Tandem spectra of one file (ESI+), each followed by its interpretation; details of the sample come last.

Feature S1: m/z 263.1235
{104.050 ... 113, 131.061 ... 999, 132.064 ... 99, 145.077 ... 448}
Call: Candidate ion formulas, none certain: C10H19N2O6+ (100% of fragment height). Top candidate: [M+H]+ of C10H18N2O6. If C10H19N2O6+: fragments: 145.077 C9H9N2+, 104.050 C7H6N+. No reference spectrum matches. RT = 211 s

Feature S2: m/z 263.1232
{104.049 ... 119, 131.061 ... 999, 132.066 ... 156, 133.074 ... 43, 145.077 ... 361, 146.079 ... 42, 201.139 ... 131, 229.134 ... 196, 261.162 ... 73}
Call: Best ion formula, uncertain: C14H19N2OS+. Confidence 0.51. RT = 212 s.
Peak formulas, by exact mass: 229.134 C14H17N2O+ loss of H2S; 201.139 C13H17N2+ loss of CH2OS; 145.077 C9H9N2+ loss of C5H10OS; 104.049 C7H6N+ loss of C7H13NOS

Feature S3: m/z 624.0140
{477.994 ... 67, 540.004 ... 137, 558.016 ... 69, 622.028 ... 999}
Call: Reads as inorganic or metal-containing ion. A better scan would help confirm this. Confidence 0.71. RT = 214 s

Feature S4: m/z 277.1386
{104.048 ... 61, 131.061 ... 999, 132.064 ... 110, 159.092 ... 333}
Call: Candidate ion formulas, none certain: C11H21N2O6+ (93% of fragment height). Top candidate: [M+H]+ of C11H20N2O6. If C11H21N2O6+: peaks explained: 159.092 C10H11N2+, 104.048 C7H6N+. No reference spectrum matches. RT = 227 s

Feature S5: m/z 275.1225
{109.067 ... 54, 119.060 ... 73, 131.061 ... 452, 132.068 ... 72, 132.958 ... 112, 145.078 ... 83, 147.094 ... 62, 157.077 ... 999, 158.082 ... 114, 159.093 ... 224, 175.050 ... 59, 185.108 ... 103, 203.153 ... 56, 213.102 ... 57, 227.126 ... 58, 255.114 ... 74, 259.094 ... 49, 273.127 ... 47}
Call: Probably not a sample metabolite as such: calcium adduct ion, CaC11H25NO2S+. Confidence 0.51. RT = 230 s

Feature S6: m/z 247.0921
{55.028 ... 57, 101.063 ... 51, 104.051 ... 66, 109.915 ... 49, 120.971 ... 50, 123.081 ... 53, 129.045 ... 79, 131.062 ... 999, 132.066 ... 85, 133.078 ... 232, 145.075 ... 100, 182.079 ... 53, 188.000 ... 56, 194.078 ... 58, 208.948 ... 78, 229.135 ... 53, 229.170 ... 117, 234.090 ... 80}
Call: Fragments with one fitting formula: 55.028 C2H3N2+. Candidate ion formulas, none certain: C9H15N2O6+ (57% of fragment height); C10H11N6O2+ (63% of fragment height). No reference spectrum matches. RT = 235 s

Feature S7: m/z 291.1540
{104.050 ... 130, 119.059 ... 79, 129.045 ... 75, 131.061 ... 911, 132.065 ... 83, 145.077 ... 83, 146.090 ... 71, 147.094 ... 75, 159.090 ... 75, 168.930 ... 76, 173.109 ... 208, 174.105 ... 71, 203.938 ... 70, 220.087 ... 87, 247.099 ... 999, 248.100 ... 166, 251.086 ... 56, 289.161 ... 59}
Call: Reads as metal adduct ion. A better scan would help confirm this. Confidence 0.69. RT = 250 s

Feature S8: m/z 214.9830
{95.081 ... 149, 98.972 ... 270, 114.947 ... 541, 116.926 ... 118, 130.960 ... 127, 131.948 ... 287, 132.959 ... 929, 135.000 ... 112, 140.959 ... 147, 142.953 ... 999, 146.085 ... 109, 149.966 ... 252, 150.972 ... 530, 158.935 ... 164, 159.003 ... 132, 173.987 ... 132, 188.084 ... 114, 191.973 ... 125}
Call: Reads as inorganic or metal-containing ion. Confidence 0.80. RT = 253 s

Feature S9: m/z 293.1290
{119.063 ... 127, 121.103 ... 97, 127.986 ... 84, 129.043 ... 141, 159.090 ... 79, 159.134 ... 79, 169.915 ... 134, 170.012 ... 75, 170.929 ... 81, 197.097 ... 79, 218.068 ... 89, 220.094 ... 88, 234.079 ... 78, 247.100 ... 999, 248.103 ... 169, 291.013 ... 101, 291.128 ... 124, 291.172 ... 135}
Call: Best ion formula, uncertain: C18H17N2O2+. A better scan would help confirm this. Confidence 0.70. RT = 253 s.
Peak formulas, by exact mass: 197.097 C14H13O+ loss of C4H4N2O; 159.090 C10H11N2+ loss of C8H6O2; 129.043 C8H5N2+ loss of C10H12O2

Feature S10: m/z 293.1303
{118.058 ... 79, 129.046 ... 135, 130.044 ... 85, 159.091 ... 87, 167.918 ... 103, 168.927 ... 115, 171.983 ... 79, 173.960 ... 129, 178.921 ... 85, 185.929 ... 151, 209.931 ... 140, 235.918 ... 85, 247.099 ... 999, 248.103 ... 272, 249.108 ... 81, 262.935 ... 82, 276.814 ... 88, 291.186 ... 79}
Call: Best ion formula, uncertain: C18H17N2O2+. A better scan would help confirm this. Confidence 0.66. RT = 258 s.
Peak formulas, by exact mass: 159.091 C10H11N2+ loss of C8H6O2; 129.046 C8H5N2+ loss of C10H12O2

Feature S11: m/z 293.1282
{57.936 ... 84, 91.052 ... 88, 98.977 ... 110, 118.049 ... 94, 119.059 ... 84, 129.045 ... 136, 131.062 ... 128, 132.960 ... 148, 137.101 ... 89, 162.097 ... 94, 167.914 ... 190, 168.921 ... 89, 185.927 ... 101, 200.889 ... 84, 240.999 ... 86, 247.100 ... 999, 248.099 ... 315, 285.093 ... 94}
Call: Likely formula C18H16N2O2 ([M+H]+, ion C18H17N2O2+). A better scan would help confirm this. Confidence 0.71. RT = 258 s.
Peak formulas, by exact mass: 129.045 C8H5N2+ loss of C10H12O2; 119.059 C7H7N2+ loss of C11H10O2

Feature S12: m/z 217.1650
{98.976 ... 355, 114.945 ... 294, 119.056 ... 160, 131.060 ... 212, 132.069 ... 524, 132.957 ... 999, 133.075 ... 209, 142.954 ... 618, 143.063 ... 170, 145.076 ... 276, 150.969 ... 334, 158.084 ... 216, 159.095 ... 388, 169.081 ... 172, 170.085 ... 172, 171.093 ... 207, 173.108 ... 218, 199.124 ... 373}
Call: Best ion formula, uncertain: C12H22N2Na+. Another ion of the same compound would help confirm this. Much of the strong signal is not assigned to this ion. RT = 259 s

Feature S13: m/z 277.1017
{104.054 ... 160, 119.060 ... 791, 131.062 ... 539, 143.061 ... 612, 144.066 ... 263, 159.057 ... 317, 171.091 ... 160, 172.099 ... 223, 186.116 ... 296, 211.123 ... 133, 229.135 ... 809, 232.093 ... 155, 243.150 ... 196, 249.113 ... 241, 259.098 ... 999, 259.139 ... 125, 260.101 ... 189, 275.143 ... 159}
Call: Probably not a sample metabolite as such: calcium adduct ion, CaC16H17N2+. Confidence 0.59. RT = 261 s

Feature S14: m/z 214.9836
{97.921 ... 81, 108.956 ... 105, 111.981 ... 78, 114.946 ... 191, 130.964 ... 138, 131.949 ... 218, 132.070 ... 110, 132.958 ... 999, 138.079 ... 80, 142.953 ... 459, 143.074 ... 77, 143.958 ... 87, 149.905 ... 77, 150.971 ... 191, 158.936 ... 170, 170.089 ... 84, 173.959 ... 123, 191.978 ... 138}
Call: Reads as inorganic or metal-containing ion. A better scan would help confirm this. Confidence 0.78. RT = 263 s

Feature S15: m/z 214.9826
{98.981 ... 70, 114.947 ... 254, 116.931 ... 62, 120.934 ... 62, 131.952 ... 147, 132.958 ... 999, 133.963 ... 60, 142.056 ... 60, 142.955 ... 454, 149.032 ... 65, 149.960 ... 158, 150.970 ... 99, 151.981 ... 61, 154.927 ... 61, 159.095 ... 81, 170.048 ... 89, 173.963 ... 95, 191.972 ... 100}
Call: Reads as inorganic or metal-containing ion. Confidence 0.80. RT = 266 s

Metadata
Instrument: impact
Method: injection 5 uL
Material: sea spray aerosol
Extract: aerosol headspace collection
Title: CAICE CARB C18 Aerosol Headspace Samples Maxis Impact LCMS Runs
Keywords: CAICE
Accession: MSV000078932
